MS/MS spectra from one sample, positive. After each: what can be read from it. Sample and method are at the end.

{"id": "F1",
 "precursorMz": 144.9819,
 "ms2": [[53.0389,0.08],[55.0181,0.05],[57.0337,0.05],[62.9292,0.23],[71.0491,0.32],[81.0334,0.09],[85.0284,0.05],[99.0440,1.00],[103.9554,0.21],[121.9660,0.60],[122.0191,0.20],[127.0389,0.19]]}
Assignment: No annotation. Eluted at 396 s.

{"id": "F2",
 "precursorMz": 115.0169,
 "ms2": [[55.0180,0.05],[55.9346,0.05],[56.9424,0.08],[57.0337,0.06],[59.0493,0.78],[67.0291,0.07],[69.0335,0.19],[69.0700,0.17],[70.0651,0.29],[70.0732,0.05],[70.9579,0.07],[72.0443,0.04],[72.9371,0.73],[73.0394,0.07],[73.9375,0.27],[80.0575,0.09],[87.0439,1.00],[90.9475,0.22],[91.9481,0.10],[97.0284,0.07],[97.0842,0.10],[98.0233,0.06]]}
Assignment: Unknown. Eluted at 397 s.

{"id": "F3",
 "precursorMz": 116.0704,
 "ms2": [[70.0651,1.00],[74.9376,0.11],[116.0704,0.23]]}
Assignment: [M+H]+ of C5H9NO2, probably Proline, O=C(O)C1CCCN1. Likely class: Carboxylic acids and derivatives. Confidence 0.78. Eluted at 396 s.
Chance of each structure for C5H9NO2 [M+H]+: Proline, O=C(O)C1CCCN1, p=0.78 | 2-(prop-1-enylamino)acetic acid, CC=CNCC(=O)O, p=0.03 | none of these, p=0.19
Peak assignments: m/z 70.0651 C4H8N+ pyrrolinium (proline/pyrrolidine immonium) | m/z 116.0704 C5H10NO2+ precursor

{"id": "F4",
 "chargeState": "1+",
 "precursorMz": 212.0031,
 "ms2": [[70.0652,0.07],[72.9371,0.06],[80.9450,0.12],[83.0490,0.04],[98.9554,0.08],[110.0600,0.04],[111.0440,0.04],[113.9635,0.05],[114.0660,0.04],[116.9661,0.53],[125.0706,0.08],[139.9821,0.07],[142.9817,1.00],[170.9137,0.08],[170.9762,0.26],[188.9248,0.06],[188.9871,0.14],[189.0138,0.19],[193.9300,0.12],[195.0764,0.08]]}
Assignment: Not annotated. Eluted at 399 s.

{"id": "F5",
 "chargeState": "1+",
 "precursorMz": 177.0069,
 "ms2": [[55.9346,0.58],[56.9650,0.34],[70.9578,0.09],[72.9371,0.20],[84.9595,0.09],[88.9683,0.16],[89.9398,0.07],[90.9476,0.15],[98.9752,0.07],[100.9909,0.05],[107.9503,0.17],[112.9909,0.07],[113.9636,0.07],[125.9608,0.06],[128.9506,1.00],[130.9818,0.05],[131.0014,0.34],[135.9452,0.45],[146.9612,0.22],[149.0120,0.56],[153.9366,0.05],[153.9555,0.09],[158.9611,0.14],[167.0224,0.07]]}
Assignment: Reads as inorganic or metal-containing ion. Confidence 0.80. Eluted at 400 s.

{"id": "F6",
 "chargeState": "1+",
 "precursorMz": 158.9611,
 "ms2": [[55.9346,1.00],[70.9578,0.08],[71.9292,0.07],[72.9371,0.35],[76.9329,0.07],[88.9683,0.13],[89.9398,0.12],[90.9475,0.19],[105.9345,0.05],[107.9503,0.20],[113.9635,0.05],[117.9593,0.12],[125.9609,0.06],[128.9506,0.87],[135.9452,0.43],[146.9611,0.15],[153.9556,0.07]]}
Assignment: Reads as inorganic or metal-containing ion. Confidence 0.80. Eluted at 400 s.

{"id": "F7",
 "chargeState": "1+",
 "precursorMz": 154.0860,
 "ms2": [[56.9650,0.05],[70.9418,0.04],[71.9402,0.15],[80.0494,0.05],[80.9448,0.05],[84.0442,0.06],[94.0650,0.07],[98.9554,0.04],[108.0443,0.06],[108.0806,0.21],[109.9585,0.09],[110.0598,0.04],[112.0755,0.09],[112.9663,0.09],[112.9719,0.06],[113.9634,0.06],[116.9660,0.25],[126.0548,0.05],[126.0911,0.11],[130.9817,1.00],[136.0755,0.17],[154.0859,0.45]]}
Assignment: Composition C8H12NO2+; not identified further. Some main peaks are unassigned, so the spectrum may be mixed. Eluted at 401 s.

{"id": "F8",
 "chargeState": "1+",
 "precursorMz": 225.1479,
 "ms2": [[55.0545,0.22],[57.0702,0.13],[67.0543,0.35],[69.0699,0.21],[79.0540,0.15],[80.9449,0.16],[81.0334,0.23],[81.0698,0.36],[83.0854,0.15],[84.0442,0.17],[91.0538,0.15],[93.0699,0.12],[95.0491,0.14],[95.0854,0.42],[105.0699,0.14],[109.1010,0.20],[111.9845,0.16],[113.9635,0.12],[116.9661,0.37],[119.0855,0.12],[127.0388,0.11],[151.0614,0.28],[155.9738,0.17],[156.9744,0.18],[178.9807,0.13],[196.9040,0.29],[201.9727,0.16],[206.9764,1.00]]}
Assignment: Composition C13H21O3+; not identified further. This ion alone may not settle the call. Confidence 0.97. Eluted at 400 s.
Peak assignments: m/z 55.0545 C4H7+ | m/z 57.0702 C4H9+ | m/z 67.0543 C5H7+ | m/z 69.0699 C5H9+ | m/z 79.0540 C6H7+ | m/z 81.0334 C5H5O+ | m/z 81.0698 C6H9+ | m/z 83.0854 C6H11+ | m/z 91.0538 C7H7+ | m/z 93.0699 C7H9+ | m/z 95.0491 C6H7O+ | m/z 95.0854 C7H11+ | m/z 105.0699 C8H9+ | m/z 109.1010 C8H13+ | m/z 119.0855 C9H11+ | m/z 127.0388 C6H7O3+

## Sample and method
Species: Mus musculus
Mass spectrometer: Q Exactive
Stomach position: middle
Material: stomach tissue
Method: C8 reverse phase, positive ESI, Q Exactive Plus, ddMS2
Health: Chagas disease (infected)
Time: 12 days
Dataset: Mice GIMap Stomach Positive
